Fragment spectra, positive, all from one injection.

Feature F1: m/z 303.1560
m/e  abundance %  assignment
189.0874  100.0  C8H9N6+ (C6H10O2 lost)
151.0721  79.3
207.0982  14.1  C8H11N6O+ (C6H8O lost)
190.0899  8.9
152.0728  5.2
247.1293  5.2  C11H15N6O+ (C3H4O lost)
79.0546  3.9
134.0454  3.6
303.1528  2.5  C14H19N6O2+ (precursor)
162.0750  2.5
205.0839  2.4
143.1176  2.3
110.0712  2.3
147.0661  1.8
84.0819  1.5
130.0642  1.4
148.0748  1.3
86.0970  1.2
-> C14H19N6O2+; most likely C14H18N6O2 as [M+H]+. No structure assigned. Eluted at 142 s.

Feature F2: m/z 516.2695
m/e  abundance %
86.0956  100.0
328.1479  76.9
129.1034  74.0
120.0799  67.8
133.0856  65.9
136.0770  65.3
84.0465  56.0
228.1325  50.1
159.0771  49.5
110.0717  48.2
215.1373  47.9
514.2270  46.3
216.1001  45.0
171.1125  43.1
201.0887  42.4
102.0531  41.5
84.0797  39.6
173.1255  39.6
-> Small ions: 133.0856 C6H13O3+, 120.0799 C8H10N+, 86.0956 C5H12N+, 84.0797 C5H10N+. Commonly read as 133.0856 (polyethylene glycol unit), 120.0799 (phenylalanine immonium), 86.0956 (leucine or isoleucine immonium), though other structures fit. Eluted at 187 s.

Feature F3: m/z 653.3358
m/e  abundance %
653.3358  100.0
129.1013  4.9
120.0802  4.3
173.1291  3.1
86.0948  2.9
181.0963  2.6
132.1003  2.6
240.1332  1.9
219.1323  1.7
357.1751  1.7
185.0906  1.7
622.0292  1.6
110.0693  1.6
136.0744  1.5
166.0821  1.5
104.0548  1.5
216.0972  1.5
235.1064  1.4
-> Small ions: 120.0802 C8H10N+. Commonly read as 120.0802 (phenylalanine immonium), though other structures fit. Eluted at 204 s.

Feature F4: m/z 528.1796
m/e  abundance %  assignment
528.1802  100.0  C29H27ClN5O3+ (precursor)
525.2870  69.1
526.2940  24.2
511.1513  22.7  C29H24ClN4O3+ (NH3 lost)
389.0778  22.1  C21H14ClN4O2+ (C8H13NO lost)
403.0942  19.0  C22H16ClN4O2+ (C7H11NO lost)
129.1014  18.5  C6H13N2O+
217.1075  16.3  C11H13N4O+
390.0892  12.4  C23H17ClNO3+ (C6H10N4 lost)
483.1583  11.9  C28H24ClN4O2+ (CH3NO lost)
512.1539  11.5
391.0964  10.8
201.1229  9.0  C9H17N2O3+
86.0964  8.8  C5H12N+
136.0742  7.9  C6H8N4+•
138.0891  7.5  C6H10N4+•
84.0804  7.5  C5H10N+
120.0805  7.4  C8H10N+
-> C29H27ClN5O3+; most likely C29H26ClN5O3 as [M+H]+. No structure assigned. Eluted at 198 s.
Possible structures for C29H26ClN5O3 [M+H]+ (probability): C=CC(=O)N1C(C#Cc2cnccc2-c2[nH]c3c(c2Nc2cccc(Cl)c2OC)C(=O)NCC3)CC2CC21 (0.30); CC#CC(=O)N1CCCC1C#Cc1cnccc1-c1[nH]c2c(c1Nc1cccc(Cl)c1OC)C(=O)NCC2 (0.10); C=CC(=O)N1CC2CC2C1C#Cc1cnccc1-c1[nH]c2c(c1Nc1cccc(Cl)c1OC)C(=O)NCC2 (0.06); something else (0.54)

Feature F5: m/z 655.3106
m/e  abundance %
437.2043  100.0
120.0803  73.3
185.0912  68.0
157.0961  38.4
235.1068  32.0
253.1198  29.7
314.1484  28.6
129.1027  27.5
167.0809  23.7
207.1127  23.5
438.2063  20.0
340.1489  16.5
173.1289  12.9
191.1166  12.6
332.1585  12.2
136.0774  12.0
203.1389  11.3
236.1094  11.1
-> Small ions: 129.1027 C6H13N2O+, 120.0803 C8H10N+. Commonly read as 120.0803 (phenylalanine immonium), though other structures fit. Ranked ion formulas (unconfirmed): C29H47N6O9S+, score 0.08. Eluted at 193 s.

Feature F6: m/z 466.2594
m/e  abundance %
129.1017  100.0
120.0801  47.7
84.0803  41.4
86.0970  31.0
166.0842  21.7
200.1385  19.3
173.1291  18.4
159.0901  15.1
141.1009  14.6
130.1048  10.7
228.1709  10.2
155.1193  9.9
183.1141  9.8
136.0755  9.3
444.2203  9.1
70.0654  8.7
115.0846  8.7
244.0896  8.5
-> Small ions: 136.0755 C8H10NO+, 120.0801 C8H10N+, 86.0970 C5H12N+, 84.0803 C5H10N+, 70.0654 C4H8N+. Commonly read as 120.0801 (phenylalanine immonium), 86.0970 (leucine or isoleucine immonium), 84.0803 (lysine or pipecolate immonium), though other structures fit. Eluted at 197 s.

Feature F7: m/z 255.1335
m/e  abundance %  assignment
148.1116  100.0  C10H14N+ (C2H5NO4 lost)
175.1216  26.7  C11H15N2+ (CH4O4 lost)
163.1231  14.6  C10H15N2+ (C2H4O4 lost)
84.0804  14.0  C5H10N+ (C7H9NO4 lost)
149.1143  12.5
133.0861  11.0  C6H13O3+ (C6H6N2O lost)
158.0948  9.0
132.0796  8.8  C9H10N+ (C3H9NO4 lost)
147.1033  7.8
134.0948  6.8
146.0966  6.7  C10H12N+ (C2H7NO4 lost)
176.1232  6.7
96.0822  6.7
176.1095  6.5
118.0644  5.6  C8H8N+ (C4H11NO4 lost)
120.0786  5.6
129.1028  5.2
143.0709  5.2
-> C12H19N2O4+; most likely C12H18N2O4 as [M+H]+. No structure assigned. Eluted at 46 s.
Possible structures for C12H18N2O4 [M+H]+ (probability): pyrraline, NC(CCCCn1c(C=O)ccc1CO)C(=O)O (0.30); something else (0.70)

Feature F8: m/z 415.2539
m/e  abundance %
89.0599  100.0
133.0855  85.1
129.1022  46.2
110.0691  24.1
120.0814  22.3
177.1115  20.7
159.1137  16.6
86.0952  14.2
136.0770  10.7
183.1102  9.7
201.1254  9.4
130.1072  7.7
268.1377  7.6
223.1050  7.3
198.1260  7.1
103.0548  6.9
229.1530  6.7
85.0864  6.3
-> Small ions: 133.0855 C6H13O3+, 129.1022 C6H13N2O+, 89.0599 C4H9O2+. Commonly read as 133.0855 (polyethylene glycol unit), 89.0599 (polyethylene glycol unit), though other structures fit. Eluted at 181 s.

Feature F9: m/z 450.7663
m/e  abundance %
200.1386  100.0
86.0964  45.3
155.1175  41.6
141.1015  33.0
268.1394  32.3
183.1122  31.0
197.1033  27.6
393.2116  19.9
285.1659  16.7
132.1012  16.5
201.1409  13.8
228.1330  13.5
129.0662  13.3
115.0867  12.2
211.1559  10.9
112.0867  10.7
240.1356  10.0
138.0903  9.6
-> Small ions: 155.1175 C8H15N2O+, 115.0867 C5H11N2O+, 86.0964 C5H12N+. Commonly read as 86.0964 (leucine or isoleucine immonium), though other structures fit. Eluted at 184 s.

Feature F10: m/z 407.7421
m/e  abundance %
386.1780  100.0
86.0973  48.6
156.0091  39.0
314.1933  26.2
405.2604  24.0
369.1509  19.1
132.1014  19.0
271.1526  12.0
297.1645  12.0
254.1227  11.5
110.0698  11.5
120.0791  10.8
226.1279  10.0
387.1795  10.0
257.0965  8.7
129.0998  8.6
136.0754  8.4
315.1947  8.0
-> Small ions: 136.0754 C8H10NO+. Eluted at 204 s.

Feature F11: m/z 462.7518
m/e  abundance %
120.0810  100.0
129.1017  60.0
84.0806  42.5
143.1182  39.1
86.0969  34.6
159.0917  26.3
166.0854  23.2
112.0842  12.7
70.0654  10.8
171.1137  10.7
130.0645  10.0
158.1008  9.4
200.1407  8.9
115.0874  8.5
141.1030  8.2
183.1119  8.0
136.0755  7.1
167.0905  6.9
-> Small ions: 143.1182 C7H15N2O+, 136.0755 C8H10NO+, 130.0645 C9H8N+, 120.0810 C8H10N+, 86.0969 C5H12N+, 84.0806 C5H10N+, 70.0654 C4H8N+. Commonly read as 120.0810 (phenylalanine immonium), 86.0969 (leucine or isoleucine immonium), 84.0806 (lysine or pipecolate immonium), though other structures fit. Eluted at 196 s.

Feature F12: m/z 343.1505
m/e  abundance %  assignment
233.1135  100.0  C10H13N6O+ (C6H6O2 lost)
191.1034  99.7  C8H11N6+ (C8H8O3 lost)
174.0771  19.6  C8H8N5+ (C8H11NO3 lost)
343.1515  17.2  C16H19N6O3+ (precursor)
192.1055  9.9
234.1165  9.6
215.1034  8.6  C10H11N6+ (C6H8O3 lost)
150.0630  5.9
111.0434  4.9  C6H7O2+
297.1470  3.1
175.0788  2.6
129.1001  2.6
255.1354  2.5
120.0793  2.2
109.0505  2.0
84.0810  1.9
205.0837  1.7
283.1281  1.7
-> C16H19N6O3+; most likely C16H18N6O3 as [M+H]+. No structure assigned. Eluted at 174 s.
Possible structures for C16H18N6O3 [M+H]+ (probability): CC(=O)Nc1nc(NC2CC2)c2ncn(C3C=CC(C(=O)O)C3)c2n1 (in silico) (0.18); something else (0.82)

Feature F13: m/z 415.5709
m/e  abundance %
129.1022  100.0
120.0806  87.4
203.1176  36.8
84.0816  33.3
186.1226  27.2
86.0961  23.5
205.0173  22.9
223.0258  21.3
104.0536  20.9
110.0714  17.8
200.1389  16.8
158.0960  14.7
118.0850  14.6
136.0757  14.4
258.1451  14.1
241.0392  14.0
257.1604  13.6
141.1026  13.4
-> Small ions: 158.0960 C11H12N+, 141.1026 C7H13N2O+, 136.0757 C8H10NO+, 129.1022 C6H13N2O+, 120.0806 C8H10N+, 86.0961 C5H12N+. Commonly read as 120.0806 (phenylalanine immonium), 86.0961 (leucine or isoleucine immonium), though other structures fit. Eluted at 168 s.

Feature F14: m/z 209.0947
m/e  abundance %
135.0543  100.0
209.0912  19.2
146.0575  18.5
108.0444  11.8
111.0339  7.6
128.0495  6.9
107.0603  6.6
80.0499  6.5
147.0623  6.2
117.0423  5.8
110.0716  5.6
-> Not annotated. Eluted at 39 s.

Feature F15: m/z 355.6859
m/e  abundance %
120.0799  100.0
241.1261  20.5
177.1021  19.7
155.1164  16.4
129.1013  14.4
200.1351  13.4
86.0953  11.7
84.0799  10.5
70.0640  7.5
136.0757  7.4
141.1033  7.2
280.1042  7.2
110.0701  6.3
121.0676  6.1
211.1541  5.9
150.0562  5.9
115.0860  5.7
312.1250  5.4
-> Small ions: 136.0757 C8H10NO+, 120.0799 C8H10N+, 115.0860 C5H11N2O+, 110.0701 C5H8N3+, 84.0799 C5H10N+. Commonly read as 120.0799 (phenylalanine immonium), though other structures fit. Eluted at 177 s.

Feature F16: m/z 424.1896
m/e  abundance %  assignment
125.1065  100.0  C7H13N2+
172.0060  54.6  C6H6NO3S+
406.1771  34.2  C20H28N3O4S+ (H2O lost)
120.0792  25.2
156.0109  23.8  C6H6NO2S+
84.0815  21.8
124.0378  17.7
146.0958  16.8  C10H12N+
234.1711  15.9  C14H22N2O+•
235.1811  12.3
129.1012  12.0  C6H13N2O+
129.0686  11.5  C10H9+
176.1423  10.5  C12H18N+
174.1262  9.8  C12H16N+
200.1421  9.7  C14H18N+
218.1555  9.7  C11H24NOS+
407.1836  9.4
159.0914  8.2  C10H11N2+
-> C20H30N3O5S+; most likely C20H29N3O5S as [M+H]+. No structure assigned. Class: Benzene and substituted derivatives. Eluted at 204 s.

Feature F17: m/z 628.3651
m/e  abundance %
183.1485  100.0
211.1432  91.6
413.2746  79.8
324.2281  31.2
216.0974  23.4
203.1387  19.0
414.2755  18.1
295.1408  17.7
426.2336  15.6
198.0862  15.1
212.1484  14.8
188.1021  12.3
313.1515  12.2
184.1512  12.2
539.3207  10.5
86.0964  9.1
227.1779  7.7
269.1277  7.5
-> Small ions: 86.0964 C5H12N+. Eluted at 186 s.

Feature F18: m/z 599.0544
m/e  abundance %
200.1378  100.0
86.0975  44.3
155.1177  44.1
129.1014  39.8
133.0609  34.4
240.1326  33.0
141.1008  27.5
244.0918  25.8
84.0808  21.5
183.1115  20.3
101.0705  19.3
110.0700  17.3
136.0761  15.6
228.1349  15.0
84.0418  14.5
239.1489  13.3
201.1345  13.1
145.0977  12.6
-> Small ions: 155.1177 C8H15N2O+, 136.0761 C8H10NO+, 101.0705 C4H9N2O+, 84.0808 C5H10N+. Commonly read as 136.0761 (tyrosine immonium), 84.0808 (lysine or pipecolate immonium), though other structures fit. Eluted at 176 s.

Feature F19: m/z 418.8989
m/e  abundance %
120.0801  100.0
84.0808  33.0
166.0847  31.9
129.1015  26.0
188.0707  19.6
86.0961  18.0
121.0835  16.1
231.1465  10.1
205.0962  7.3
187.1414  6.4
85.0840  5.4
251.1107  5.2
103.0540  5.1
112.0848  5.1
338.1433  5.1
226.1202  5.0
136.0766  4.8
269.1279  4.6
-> Small ions: 120.0801 C8H10N+, 103.0540 C8H7+, 86.0961 C5H12N+, 84.0808 C5H10N+. Commonly read as 120.0801 (phenylalanine immonium), 86.0961 (leucine or isoleucine immonium), 84.0808 (lysine or pipecolate immonium), though other structures fit. Eluted at 202 s.

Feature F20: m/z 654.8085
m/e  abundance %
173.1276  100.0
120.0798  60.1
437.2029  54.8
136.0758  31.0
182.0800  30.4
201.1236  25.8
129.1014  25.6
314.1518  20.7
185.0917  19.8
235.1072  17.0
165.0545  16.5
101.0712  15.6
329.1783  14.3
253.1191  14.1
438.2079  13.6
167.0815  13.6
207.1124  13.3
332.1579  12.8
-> Small ions: 136.0758 C8H10NO+, 120.0798 C8H10N+, 101.0712 C4H9N2O+. Commonly read as 136.0758 (tyrosine immonium), 120.0798 (phenylalanine immonium), though other structures fit. Eluted at 191 s.

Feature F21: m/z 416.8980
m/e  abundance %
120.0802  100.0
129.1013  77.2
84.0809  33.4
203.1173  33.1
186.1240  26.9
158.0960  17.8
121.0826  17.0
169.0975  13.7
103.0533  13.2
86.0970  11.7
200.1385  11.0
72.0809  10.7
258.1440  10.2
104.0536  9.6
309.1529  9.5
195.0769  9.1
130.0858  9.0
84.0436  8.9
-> Small ions: 158.0960 C11H12N+, 130.0858 C6H12NO2+, 120.0802 C8H10N+, 103.0533 C8H7+, 86.0970 C5H12N+, 84.0809 C5H10N+, 84.0436 C4H6NO+, 72.0809 C4H10N+. Commonly read as 120.0802 (phenylalanine immonium), 84.0809 (lysine or pipecolate immonium), though other structures fit. Eluted at 168 s.

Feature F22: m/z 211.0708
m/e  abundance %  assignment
165.0654  100.0  C8H9N2O2+ (CH2O2 lost)
211.0715  19.0  C9H11N2O4+ (precursor)
147.0542  16.1  C8H7N2O+ (CH2O2 + H2O lost)
79.0420  13.0  C5H5N+•
135.0545  12.6  C7H7N2O+ (C2H4O3 lost)
166.0685  9.3
137.0703  6.5  C7H9N2O+ (C2H2O3 lost)
106.0278  5.7  C6H4NO+ (C3H7NO3 lost)
108.0433  4.8  C6H6NO+ (C3H5NO3 lost)
120.0440  4.7  C7H6NO+ (C2H5NO3 lost)
177.0633  4.6
134.0463  4.6
111.0314  4.4
80.0494  3.6
136.0612  3.0
136.0385  2.6
124.0386  2.6
152.0676  2.5
-> [M+H]+ of C9H10N2O4; best candidate, uncertain: 2-hydroxy-3-(pyridine-3-carbonylamino)propanoic acid, O=C(NCC(O)C(=O)O)c1cccnc1. Eluted at 21 s.
Possible structures for C9H10N2O4 [M+H]+ (probability): 2-hydroxy-3-(pyridine-3-carbonylamino)propanoic acid, O=C(NCC(O)C(=O)O)c1cccnc1 (0.66); something else (0.34)

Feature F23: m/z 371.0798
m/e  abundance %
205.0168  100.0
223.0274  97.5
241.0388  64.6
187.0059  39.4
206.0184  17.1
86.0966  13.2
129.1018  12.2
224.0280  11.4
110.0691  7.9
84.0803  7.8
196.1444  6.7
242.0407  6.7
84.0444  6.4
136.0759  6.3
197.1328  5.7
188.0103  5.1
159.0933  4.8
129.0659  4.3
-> Small ions: 136.0759 C8H10NO+, 86.0966 C5H12N+, 84.0803 C5H10N+, 84.0444 C4H6NO+. Ranked ion formulas (unconfirmed): C11H16N4NaO9+, score 0.09. Eluted at 170 s.

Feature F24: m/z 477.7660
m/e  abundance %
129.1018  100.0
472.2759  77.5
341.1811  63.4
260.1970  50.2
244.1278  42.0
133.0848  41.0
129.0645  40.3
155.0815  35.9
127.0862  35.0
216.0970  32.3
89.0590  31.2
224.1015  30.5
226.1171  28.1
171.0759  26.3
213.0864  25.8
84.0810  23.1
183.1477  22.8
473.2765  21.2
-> Small ions: 171.0759 C7H11N2O3+, 127.0862 C6H11N2O+, 89.0590 C4H9O2+, 84.0810 C5H10N+. Commonly read as 89.0590 (polyethylene glycol unit), 84.0810 (lysine or pipecolate immonium), though other structures fit. Eluted at 191 s.

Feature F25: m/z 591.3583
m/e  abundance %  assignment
133.0852  100.0  C6H13O3+ (*CCOCCOCCO)
89.0596  77.5  C4H9O2+ (*CCOCCO)
177.1112  41.6  C8H17O4+ (*CCOCCOCCOCCO)
129.1009  7.9
87.0446  6.4  C4H7O2+
120.0792  6.2
221.1359  6.1
134.0890  6.1
159.0907  4.6
229.1539  4.4
90.0630  4.4
110.0696  4.3
131.0700  4.1  C6H11O3+
86.0952  3.6
102.0545  3.6
84.0808  3.3
173.1282  2.9
556.2465  2.8
-> [M+H]+ of C26H54O14, probably HO-PEG13-OH, OCCOCCOCCOCCOCCOCCOCCOCCOCCOCCOCCOCCOCCO. Eluted at 206 s.
Possible structures for C26H54O14 [M+H]+ (probability): HO-PEG13-OH, OCCOCCOCCOCCOCCOCCOCCOCCOCCOCCOCCOCCOCCO (0.81); something else (0.19)

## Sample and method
Sample origin: Homo sapiens
Acquired on: maXis
Preparation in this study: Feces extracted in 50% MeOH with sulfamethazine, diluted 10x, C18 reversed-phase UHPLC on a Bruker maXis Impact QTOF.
This injection: clinical group: HIV infection with opioid and methamphetamine addiction; treatment: with buffer; method: C18 RP-UHPLC, Bruker maXis Impact; material: feces; extract: 50% methanol
Study: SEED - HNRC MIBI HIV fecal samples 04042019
Keywords: CMI, SEED, HIV, fecal, Human
